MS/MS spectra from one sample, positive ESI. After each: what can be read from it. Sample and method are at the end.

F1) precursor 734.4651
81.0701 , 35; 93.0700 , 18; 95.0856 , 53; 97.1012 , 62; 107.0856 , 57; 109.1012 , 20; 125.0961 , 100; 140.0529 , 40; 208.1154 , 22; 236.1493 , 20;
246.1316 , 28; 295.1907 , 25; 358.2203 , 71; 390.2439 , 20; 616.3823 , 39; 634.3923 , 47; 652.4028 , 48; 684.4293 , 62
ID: Fragments with one fitting formula: 125.0961 C8H13O+, 107.0856 C8H11+, 97.1012 C7H13+. RT 610 s.

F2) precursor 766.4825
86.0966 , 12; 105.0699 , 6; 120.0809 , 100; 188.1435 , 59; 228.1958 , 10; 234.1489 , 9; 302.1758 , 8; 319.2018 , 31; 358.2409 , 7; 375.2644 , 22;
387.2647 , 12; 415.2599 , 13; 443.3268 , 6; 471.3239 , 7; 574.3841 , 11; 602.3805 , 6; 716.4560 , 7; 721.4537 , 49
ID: Fragments with one fitting formula: 120.0809 C8H10N+, 105.0699 C8H9+, 86.0966 C5H12N+. Often a marker: 120.0809 (phenylalanine immonium); isomers are possible. RT 610 s.

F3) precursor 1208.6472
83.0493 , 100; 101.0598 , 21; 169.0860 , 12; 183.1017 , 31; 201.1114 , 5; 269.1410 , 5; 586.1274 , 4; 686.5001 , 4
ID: Fragments with one fitting formula: 101.0598 C5H9O2+, 83.0493 C5H7O+. RT 610 s.

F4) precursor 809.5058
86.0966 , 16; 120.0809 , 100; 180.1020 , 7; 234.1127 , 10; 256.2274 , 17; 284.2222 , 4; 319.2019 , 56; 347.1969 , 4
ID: Fragments with one fitting formula: 120.0809 C8H10N+, 86.0966 C5H12N+. Often a marker: 120.0809 (phenylalanine immonium), 86.0966 (leucine or isoleucine immonium); isomers are possible. RT 611 s.

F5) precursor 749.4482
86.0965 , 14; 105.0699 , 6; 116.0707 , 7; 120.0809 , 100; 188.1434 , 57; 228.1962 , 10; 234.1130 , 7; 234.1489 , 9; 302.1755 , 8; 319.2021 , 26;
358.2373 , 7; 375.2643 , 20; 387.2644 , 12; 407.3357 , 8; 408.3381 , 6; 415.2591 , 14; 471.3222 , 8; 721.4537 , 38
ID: Precursor loses CO to 721.4537. Fragments with one fitting formula: 120.0809 C8H10N+, 116.0707 C5H10NO2+, 86.0965 C5H12N+. Often a marker: 120.0809 (phenylalanine immonium); isomers are possible. RT 611 s.

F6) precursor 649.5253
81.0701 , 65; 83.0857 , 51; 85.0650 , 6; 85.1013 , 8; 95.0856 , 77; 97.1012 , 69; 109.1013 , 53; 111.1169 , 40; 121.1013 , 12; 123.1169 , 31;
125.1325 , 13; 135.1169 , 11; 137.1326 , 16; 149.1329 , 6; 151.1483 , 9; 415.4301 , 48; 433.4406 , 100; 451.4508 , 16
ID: The ion is C36H73O9+. RT 611 s.

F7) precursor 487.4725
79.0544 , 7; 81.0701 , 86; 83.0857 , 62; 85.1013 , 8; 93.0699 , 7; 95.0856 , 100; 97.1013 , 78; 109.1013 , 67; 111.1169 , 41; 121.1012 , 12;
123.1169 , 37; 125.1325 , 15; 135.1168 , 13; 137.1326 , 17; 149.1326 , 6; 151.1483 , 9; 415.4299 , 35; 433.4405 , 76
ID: Precursor loses 3 H2O to 433.4405. Fragments: 433.4405 C30H57O+, 109.1013 C8H13+, 97.1013 C7H13+, 95.0856 C7H11+, 83.0857 C6H11+, 81.0701 C6H9+. [M+H]+ of C30H62O4; a weak lead is triacontane-1,3,27,29-tetrol, CC(O)CC(O)CCCCCCCCCCCCCCCCCCCCCCCC(O)CCO or something close to it. RT 611 s.
Chance of each structure for C30H62O4 [M+H]+: triacontane-1,3,27,29-tetrol, CC(O)CC(O)CCCCCCCCCCCCCCCCCCCCCCCC(O)CCO: 14%; not listed: 86%

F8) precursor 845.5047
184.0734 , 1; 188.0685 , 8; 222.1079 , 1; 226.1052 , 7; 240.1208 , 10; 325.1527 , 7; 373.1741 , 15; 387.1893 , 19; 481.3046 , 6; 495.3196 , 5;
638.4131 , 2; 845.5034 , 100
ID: Ion formula probably C46H70N4NaO9+. Another ion of the same compound would help confirm this. RT 612 s.

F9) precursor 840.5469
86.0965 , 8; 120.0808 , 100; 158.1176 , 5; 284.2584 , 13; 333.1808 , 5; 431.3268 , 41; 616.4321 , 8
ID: Ion formula probably C46H74N5O9+. RT 613 s.

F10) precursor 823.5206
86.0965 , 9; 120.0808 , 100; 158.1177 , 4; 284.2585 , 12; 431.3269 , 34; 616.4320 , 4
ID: Ion formula probably C46H71N4O9+. Another ion of the same compound would help confirm this. RT 613 s.

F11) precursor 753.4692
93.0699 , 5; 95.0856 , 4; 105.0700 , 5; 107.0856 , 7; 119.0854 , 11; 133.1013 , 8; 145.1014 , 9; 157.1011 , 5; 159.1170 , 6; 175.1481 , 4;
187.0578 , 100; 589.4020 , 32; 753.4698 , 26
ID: Ion C46H66NaO7+, likely [M+Na]+ of C46H66O7; structure open. RT 613 s.

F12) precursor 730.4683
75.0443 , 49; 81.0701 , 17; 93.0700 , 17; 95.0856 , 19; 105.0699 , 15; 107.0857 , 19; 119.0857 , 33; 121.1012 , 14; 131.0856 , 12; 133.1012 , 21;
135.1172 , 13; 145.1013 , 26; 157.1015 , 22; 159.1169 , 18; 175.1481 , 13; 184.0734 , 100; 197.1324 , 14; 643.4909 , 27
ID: Fragments with one fitting formula: 145.1013 C11H13+, 119.0857 C9H11+, 75.0443 C3H7O2+. Ranked ion formulas (unconfirmed): C45H64NO7+ (score 0.35, explains 94%). RT 616 s.

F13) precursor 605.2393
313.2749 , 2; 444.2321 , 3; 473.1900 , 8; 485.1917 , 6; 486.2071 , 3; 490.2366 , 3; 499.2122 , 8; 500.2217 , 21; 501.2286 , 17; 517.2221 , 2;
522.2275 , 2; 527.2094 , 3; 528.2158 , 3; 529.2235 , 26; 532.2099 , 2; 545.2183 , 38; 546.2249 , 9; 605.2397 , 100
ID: Precursor loses C2H4O2 to 545.2183. Assigned ions: 545.2183 C33H29N4O4+, 529.2235 C33H29N4O3+, 500.2217 C34H30NO3+, 486.2071 C33H28NO3+. Ion C35H33N4O6+, likely [M+H]+ of C35H32N4O6; structure open. RT 616 s.
Chance of each structure for C35H32N4O6 [M+H]+: C=Cc1c(C)c2cc3nc(c4c5[nH]c(cc6nc(cc1[nH]2)C(C)=C6CC)c(C)c5C(=O)C4(O)C(=O)OC)C(C=CC(=O)O)=C3C: 30%; not listed: 70%

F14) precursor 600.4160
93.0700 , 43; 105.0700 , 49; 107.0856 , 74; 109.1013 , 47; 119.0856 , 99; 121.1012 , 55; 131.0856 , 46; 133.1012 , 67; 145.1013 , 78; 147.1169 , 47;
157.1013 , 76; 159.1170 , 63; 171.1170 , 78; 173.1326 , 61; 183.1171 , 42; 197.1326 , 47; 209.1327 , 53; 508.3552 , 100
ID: Ion formula probably C40H55O4+. The selected precursor is its M+1 isotope peak. RT 617 s.

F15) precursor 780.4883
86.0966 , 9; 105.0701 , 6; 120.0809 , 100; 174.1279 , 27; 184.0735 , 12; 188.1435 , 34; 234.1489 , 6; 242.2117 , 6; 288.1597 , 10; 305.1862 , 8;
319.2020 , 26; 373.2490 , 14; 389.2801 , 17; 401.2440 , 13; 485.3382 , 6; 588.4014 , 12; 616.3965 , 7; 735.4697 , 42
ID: Ion C43H66N5O8+, likely [M+NH4]+ of C43H62N4O8; structure open. RT 619 s.

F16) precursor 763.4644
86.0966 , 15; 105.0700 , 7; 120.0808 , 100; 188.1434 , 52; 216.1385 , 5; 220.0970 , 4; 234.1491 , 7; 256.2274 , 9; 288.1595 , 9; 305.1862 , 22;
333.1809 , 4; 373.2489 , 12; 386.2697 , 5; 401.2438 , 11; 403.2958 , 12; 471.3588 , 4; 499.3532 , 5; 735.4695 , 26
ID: Precursor loses CO to 735.4695. Ion C43H63N4O8+, likely [M+H]+ of C43H62N4O8; structure open. Likely class: Peptidomimetics. RT 619 s.

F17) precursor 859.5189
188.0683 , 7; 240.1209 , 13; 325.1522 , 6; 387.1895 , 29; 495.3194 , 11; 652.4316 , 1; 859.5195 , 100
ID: Ion C47H72N4NaO9+, likely [M+Na]+ of C47H72N4O9; structure open. Another ion of the same compound would help confirm this. RT 619 s.

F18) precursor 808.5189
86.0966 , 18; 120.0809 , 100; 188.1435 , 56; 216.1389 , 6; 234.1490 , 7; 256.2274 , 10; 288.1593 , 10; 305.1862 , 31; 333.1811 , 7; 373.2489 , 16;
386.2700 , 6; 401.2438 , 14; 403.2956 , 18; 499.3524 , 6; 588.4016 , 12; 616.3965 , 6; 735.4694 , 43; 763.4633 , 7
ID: Fragments with one fitting formula: 120.0809 C8H10N+, 86.0966 C5H12N+. Often a marker: 120.0809 (phenylalanine immonium); isomers are possible. RT 620 s.

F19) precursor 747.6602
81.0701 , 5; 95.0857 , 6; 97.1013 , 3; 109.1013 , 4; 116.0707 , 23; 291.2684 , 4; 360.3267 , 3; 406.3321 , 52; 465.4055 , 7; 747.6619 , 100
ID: Fragments with one fitting formula: 116.0707 C5H10NO2+, 95.0857 C7H11+, 81.0701 C6H9+. Ranked ion formulas (unconfirmed): C46H87N2O5+ (score 0.26, explains 100%). RT 621 s.

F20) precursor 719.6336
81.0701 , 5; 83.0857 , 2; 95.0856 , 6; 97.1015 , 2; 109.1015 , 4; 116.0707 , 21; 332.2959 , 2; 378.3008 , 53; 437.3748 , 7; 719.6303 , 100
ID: Fragment formulas: 437.3748 C26H49N2O3+, 378.3008 C23H40NO3+, 116.0707 C5H10NO2+, 95.0856 C7H11+. Ion formula probably C44H83N2O5+. RT 624 s.

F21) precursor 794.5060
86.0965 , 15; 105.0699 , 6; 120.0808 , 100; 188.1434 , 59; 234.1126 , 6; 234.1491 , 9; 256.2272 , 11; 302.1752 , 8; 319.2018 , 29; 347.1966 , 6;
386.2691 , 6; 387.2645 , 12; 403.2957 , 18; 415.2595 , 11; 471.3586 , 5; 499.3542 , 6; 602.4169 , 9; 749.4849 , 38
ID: Precursor loses CH3NO to 749.4849. Ion C44H68N5O8+, likely [M+NH4]+ of C44H64N4O8; structure open. RT 625 s.

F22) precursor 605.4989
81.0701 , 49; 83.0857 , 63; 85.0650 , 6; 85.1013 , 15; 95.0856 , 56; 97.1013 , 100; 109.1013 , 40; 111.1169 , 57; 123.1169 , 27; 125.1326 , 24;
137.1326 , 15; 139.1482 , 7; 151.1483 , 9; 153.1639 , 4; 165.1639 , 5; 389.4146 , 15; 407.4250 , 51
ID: Assigned ions: 111.1169 C8H15+, 97.1013 C7H13+, 83.0857 C6H11+. [M+H]+ of C34H68O8; a weak lead is CC(O)CCCCCCCCCCCCCCCCCCCCCCCC(O)CCOC1OC(CO)C(O)C(O)C1O or something close to it. RT 625 s.
Chance of each structure for C34H68O8 [M+H]+: CC(O)CCCCCCCCCCCCCCCCCCCCCCCC(O)CCOC1OC(CO)C(O)C(O)C1O: 38%; CC(CCCCCCCCCCCCCCCCCCCCCCCC(O)CCO)OC1OC(CO)C(O)C(O)C1O (in silico): 3%; not listed: 59%

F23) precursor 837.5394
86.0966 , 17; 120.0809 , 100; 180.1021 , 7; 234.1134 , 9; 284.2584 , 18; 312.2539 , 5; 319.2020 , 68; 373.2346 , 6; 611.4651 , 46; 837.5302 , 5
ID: Ion formula probably C47H73N4O9+. RT 626 s.

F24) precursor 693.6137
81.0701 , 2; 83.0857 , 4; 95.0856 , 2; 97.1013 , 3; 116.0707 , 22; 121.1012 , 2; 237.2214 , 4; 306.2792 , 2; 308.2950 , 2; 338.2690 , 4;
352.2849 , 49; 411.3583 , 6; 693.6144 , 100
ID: Ion C42H81N2O5+, likely [M+H]+ of C42H80N2O5; structure open. A better scan would help confirm this. RT 627 s.
Chance of each structure for C42H80N2O5 [M+H]+: CCCCCCCCC=CCCCCCCCC(=O)OC(CCCCCCCCCC)CCCCCCCC(=O)NC(CCCN)C(=O)O: 12%; CCCCCCCCC=CCCCCCCCC(=O)OC(CCCCCCCCCCCCCCCC)CC(=O)NC(CCCN)C(=O)O (in silico): 5%; CCCCCCCCCCCCCCCC(CC(=O)NC(CCCN)C(=O)O)OC(=O)CCCCCCCCCC1CC1CCCCCC: 4%; not listed: 79%

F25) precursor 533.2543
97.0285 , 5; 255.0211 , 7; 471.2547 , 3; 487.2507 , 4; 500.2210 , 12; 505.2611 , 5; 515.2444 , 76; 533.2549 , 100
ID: Precursor loses H2O to 515.2444. Fragments: 515.2444 C33H31N4O2+, 505.2611 C32H33N4O2+, 487.2507 C32H31N4O+, 97.0285 C5H5O2+. Ion C33H33N4O3+, likely [M+H]+ of C33H32N4O3; structure open. RT 628 s.

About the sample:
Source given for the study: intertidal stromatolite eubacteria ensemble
Mass spectrometer: Q Exactive
Preparation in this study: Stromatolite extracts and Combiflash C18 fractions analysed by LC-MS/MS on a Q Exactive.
Flag: 7
Material: stromatolite
Setting: intertidal pool
Project: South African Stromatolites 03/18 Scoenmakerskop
